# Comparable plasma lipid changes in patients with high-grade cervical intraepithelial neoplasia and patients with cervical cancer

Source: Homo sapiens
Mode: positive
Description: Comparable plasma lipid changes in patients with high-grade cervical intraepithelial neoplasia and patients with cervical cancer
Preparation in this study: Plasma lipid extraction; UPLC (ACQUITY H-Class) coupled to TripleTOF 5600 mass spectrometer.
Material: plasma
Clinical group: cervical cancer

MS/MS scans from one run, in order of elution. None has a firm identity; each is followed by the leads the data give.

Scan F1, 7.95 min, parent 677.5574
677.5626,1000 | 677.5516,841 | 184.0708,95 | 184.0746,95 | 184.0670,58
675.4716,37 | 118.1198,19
Ion formula probably C37H78N2O6P+.

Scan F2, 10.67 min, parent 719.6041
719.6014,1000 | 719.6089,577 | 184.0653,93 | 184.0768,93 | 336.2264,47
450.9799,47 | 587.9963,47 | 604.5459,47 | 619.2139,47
Likely formula C40H83N2O6P ([M+H]+, ion C40H84N2O6P+).
Assigned peaks: 184.0768 C12H10NO+ | 719.6014 precursor | 719.6089 precursor

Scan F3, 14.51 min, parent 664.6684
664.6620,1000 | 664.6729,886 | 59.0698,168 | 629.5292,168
Likely inorganic or metal-containing ion.
